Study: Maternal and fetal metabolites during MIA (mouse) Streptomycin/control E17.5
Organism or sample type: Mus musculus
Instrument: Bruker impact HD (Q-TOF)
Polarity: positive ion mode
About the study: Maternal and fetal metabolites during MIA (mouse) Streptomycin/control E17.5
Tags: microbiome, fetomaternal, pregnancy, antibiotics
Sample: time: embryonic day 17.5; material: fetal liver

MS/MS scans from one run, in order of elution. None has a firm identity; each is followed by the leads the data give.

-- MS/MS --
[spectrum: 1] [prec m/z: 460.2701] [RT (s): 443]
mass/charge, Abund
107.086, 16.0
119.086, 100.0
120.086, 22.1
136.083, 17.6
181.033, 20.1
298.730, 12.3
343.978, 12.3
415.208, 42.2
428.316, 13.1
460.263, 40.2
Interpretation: By mass alone: 119.086 C9H11+, 107.086 C8H11+.

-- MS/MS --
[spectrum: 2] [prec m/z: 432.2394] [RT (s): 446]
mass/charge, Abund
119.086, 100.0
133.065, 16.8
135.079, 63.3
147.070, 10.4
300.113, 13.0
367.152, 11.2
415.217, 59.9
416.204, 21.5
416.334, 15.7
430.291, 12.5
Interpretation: Best ion formula, uncertain: C24H34NO6+.
Assigned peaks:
- 416.204 C23H30NO6+ (loss of CH4)
- 135.079 C9H11O+
- 133.065 C9H9O+
- 119.086 C9H11+

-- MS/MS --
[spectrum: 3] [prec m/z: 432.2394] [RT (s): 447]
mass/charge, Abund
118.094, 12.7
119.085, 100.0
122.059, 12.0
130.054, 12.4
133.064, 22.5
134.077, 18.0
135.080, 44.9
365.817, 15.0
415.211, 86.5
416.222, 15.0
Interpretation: Best ion formula, uncertain: C24H34NO6+.
Assigned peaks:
- 415.211 C24H31O6+ (loss of NH3)
- 135.080 C9H11O+
- 133.064 C9H9O+
- 122.059 C7H8NO+
- 119.085 C9H11+
